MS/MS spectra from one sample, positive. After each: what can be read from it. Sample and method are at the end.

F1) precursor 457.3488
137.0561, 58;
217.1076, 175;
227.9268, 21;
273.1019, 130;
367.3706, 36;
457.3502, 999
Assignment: Tentative composition C24H50NaO6+. A better scan would help confirm this. Observed at 561 s.

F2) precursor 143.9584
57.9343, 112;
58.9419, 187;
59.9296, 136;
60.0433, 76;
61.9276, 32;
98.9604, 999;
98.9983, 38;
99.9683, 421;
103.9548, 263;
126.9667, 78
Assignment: Likely inorganic or metal-containing ion. Observed at 591 s.

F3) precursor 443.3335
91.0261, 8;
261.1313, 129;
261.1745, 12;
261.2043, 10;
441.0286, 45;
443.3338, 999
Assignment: Peaks explained: 261.2043 C14H29O4+, 261.1313 C10H22NaO6+. Tentative composition C23H48NaO6+. Class: Organooxygen compounds. Observed at 551 s.
Chance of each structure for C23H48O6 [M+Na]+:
- 2-[2-[2-[2-(2-tridecoxyethoxy)ethoxy]ethoxy]ethoxy]ethanol, CCCCCCCCCCCCCOCCOCCOCCOCCOCCO 0.28
- CC(C)CCCCCCCCCCOCCOCCOCCOCCOCCO 0.03
- none of these 0.69

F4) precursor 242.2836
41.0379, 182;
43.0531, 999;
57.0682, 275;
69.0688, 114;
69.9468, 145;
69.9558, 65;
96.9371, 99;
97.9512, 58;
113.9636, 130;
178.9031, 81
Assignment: The ion is C16H36N+. Class: Organonitrogen compounds. A better scan would help confirm this. Observed at 592 s.

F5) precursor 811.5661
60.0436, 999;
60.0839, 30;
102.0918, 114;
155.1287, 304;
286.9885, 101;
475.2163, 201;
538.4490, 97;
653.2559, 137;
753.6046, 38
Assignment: By mass alone: 102.0918 C5H12NO+, 60.0436 C2H6NO+. Observed at 585 s.

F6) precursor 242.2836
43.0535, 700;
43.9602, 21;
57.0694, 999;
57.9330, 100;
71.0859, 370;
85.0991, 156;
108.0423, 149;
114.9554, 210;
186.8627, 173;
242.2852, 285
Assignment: The ion is C16H36N+. Class: Organonitrogen compounds. A better scan would help confirm this. Observed at 592 s.

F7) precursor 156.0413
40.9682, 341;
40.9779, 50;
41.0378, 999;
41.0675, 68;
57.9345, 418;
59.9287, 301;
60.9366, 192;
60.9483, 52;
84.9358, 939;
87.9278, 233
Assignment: Tentative composition C3H11NO4P+. A better scan would help confirm this. Some main peaks are unassigned, so the spectrum may be mixed. Observed at 591 s.

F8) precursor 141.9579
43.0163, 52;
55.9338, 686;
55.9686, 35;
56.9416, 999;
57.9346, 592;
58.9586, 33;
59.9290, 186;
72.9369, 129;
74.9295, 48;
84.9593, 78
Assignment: Likely inorganic or metal-containing ion. Observed at 594 s.

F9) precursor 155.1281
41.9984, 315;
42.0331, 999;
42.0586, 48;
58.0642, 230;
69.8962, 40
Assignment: Peaks explained: 58.0642 C3H8N+, 42.0331 C2H4N+. C7H15N4+; most likely C7H14N4 as [M+H]+. No structure assigned. Observed at 589 s.

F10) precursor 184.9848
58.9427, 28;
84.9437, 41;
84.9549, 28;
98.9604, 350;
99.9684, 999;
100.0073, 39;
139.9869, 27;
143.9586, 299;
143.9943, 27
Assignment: Likely inorganic or metal-containing ion. Observed at 590 s.

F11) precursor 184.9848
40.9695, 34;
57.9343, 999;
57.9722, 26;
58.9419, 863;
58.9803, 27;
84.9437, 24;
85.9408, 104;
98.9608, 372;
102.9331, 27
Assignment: Likely inorganic or metal-containing ion. Observed at 593 s.

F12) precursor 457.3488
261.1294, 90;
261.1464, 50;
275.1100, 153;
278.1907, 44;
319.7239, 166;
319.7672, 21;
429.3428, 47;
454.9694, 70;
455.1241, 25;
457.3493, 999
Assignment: Tentative composition C24H50NaO6+. A better scan would help confirm this. Observed at 557 s.

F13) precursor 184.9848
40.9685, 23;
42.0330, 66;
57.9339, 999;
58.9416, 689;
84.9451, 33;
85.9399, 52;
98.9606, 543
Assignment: Likely inorganic or metal-containing ion. Observed at 591 s.

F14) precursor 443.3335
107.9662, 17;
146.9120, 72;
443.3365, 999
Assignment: Tentative composition C23H48NaO6+. A better scan would help confirm this. Observed at 550 s.

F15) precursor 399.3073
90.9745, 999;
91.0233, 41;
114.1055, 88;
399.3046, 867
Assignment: Tentative composition C21H44NaO5+. A better scan would help confirm this. Some main peaks are unassigned, so the spectrum may be mixed. Observed at 553 s.

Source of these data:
Sample origin: Thapsia garganica
Preparation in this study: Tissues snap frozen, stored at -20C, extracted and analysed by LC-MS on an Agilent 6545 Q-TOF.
Title: Thapsia Chemical Defense
